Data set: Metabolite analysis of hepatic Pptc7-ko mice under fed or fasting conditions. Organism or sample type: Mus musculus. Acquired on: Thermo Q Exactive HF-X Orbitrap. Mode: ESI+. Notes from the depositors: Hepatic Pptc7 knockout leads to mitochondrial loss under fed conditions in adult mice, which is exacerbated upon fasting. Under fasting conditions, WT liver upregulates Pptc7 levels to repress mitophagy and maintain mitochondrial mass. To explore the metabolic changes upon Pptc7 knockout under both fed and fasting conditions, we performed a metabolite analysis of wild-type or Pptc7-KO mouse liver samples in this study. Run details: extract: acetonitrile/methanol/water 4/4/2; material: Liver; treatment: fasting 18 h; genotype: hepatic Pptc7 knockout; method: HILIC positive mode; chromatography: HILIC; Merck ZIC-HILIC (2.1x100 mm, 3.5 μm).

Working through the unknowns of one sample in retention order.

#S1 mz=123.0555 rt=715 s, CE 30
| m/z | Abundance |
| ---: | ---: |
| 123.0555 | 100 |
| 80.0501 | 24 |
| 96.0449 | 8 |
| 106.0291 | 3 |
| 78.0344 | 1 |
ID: Main product ions: 106.0291 C6H4NO+, 96.0449 C5H6NO+, 80.0501 C5H6N+, 78.0344 C5H4N+. Tentatively Nicotinamide, NC(=O)c1cccnc1 (C6H6N2O, [M+H]+). Likely class: Pyridines and derivatives. Confidence 0.65.
Possible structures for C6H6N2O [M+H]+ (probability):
Nicotinamide, NC(=O)c1cccnc1: 65%
not listed: 35%

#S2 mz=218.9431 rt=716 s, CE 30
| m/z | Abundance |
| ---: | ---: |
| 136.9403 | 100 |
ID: Probably not a sample metabolite as such: salt cluster ion, C2H6O6PNaK+. Confidence 0.97.

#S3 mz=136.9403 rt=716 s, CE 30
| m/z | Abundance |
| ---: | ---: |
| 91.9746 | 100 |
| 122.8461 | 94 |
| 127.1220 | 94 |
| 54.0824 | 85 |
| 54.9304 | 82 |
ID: Reads as inorganic or metal-containing ion. Confidence 0.65.

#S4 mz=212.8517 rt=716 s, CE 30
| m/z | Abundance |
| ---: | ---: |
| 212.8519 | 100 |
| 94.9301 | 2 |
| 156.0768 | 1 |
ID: Reads as inorganic or metal-containing ion. This scan alone may not settle the call. Confidence 0.78.

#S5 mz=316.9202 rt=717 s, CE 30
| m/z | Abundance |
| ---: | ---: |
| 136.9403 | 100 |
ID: Reads as inorganic or metal-containing ion. Confidence 0.80.

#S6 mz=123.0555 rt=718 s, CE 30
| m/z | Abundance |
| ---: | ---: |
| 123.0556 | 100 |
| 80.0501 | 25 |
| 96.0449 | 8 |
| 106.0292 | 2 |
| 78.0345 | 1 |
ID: Assigned ions: 106.0292 C6H4NO+, 96.0449 C5H6NO+, 80.0501 C5H6N+, 78.0345 C5H4N+. Tentatively Nicotinamide, NC(=O)c1cccnc1 (C6H6N2O, [M+H]+). Likely class: Pyridines and derivatives. Confidence 0.65.
Possible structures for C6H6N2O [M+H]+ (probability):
Nicotinamide, NC(=O)c1cccnc1: 65%
not listed: 35%

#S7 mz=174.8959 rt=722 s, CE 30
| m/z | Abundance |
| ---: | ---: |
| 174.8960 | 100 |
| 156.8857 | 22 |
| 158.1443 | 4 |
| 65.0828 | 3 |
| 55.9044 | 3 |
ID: Reads as inorganic or metal-containing ion. Confidence 0.65.

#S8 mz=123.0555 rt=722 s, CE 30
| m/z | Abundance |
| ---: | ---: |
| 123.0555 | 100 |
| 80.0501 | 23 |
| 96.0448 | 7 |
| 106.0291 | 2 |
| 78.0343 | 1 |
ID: Fragments: 106.0291 C6H4NO+, 96.0448 C5H6NO+, 80.0501 C5H6N+, 78.0343 C5H4N+. Tentatively Nicotinamide, NC(=O)c1cccnc1 (C6H6N2O, [M+H]+). Likely class: Pyridines and derivatives. Confidence 0.65.
Possible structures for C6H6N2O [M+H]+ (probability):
Nicotinamide, NC(=O)c1cccnc1: 65%
not listed: 35%

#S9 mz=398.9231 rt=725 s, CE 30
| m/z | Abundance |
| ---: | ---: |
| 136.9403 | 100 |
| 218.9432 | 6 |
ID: Reads as inorganic or metal-containing ion. Confidence 0.80.

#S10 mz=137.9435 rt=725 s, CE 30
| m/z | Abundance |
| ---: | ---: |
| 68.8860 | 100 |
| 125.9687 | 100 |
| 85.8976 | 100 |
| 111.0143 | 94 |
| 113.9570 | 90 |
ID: Reads as inorganic or metal-containing ion. Confidence 0.65.

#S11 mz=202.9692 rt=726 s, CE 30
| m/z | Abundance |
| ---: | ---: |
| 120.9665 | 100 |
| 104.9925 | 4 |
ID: Probably not a sample metabolite as such: salt cluster ion, C4H6O4Na2K+. Confidence 0.97.

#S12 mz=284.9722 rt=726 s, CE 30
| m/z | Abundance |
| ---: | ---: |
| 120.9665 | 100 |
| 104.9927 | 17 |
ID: Reads as inorganic or metal-containing ion. Confidence 0.80.

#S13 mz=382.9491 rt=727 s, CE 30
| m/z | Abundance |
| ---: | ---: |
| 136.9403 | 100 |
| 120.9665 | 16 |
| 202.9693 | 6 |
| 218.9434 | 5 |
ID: Reads as inorganic or metal-containing ion. Confidence 0.80.

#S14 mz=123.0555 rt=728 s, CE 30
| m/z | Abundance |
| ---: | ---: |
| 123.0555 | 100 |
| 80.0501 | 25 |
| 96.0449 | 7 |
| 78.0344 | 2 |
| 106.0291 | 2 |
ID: Main product ions: 106.0291 C6H4NO+, 96.0449 C5H6NO+, 80.0501 C5H6N+, 78.0344 C5H4N+. Tentatively Nicotinamide, NC(=O)c1cccnc1 (C6H6N2O, [M+H]+). Likely class: Pyridines and derivatives. Confidence 0.65.
Possible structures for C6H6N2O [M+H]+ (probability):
Nicotinamide, NC(=O)c1cccnc1: 65%
not listed: 35%

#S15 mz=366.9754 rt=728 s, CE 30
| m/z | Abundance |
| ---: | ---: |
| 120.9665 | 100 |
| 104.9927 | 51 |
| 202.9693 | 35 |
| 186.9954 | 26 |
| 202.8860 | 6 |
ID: Probably not a sample metabolite as such: salt cluster ion, C6H12O10PNa4+. Confidence 0.93.

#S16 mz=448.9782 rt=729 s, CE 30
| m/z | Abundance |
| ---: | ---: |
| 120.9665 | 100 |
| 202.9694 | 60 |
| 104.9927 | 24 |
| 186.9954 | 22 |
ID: Reads as inorganic or metal-containing ion. Confidence 0.80.

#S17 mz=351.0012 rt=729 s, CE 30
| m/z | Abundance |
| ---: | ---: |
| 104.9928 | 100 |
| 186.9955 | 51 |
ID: Probably not a sample metabolite as such: salt cluster ion, C8H12O8Na5+. Confidence 0.97.

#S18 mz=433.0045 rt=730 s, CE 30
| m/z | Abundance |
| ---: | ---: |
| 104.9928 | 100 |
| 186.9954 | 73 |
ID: Probably not a sample metabolite as such: salt cluster ion, C10H15O10Na6+. Confidence 0.87.

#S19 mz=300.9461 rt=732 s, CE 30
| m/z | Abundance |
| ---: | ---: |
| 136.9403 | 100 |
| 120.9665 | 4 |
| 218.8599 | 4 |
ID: Probably not a sample metabolite as such: salt cluster ion, C6H9O6Na2K2+. Confidence 0.97.

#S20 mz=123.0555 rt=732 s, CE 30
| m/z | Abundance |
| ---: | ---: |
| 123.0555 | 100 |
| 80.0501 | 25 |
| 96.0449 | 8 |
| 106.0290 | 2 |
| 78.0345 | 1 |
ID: Peaks explained: 96.0449 C5H6NO+, 80.0501 C5H6N+. Tentatively Nicotinamide, NC(=O)c1cccnc1 (C6H6N2O, [M+H]+). Likely class: Pyridines and derivatives. Confidence 0.64.
Possible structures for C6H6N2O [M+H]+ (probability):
Nicotinamide, NC(=O)c1cccnc1: 64%
not listed: 36%

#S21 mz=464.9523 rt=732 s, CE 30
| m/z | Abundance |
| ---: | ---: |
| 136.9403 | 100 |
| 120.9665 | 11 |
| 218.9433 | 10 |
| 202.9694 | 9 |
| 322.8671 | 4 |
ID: Reads as inorganic or metal-containing ion. Confidence 0.80.

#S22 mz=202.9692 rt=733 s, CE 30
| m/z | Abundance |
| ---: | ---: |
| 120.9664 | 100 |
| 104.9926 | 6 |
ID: Probably not a sample metabolite as such: salt cluster ion, C2H6O6PNa2+. Confidence 0.97.

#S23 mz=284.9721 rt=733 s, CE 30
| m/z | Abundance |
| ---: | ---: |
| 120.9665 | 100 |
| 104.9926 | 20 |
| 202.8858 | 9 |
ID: Reads as inorganic or metal-containing ion. Confidence 0.80.

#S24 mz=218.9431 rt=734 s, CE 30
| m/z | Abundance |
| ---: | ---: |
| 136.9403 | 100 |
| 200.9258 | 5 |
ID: Reads as inorganic or metal-containing ion. Confidence 0.80.

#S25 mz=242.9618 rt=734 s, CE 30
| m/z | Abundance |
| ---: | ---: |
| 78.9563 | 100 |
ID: Probably not a sample metabolite as such: salt cluster ion, C4H7O5Na3K+. Confidence 0.97.
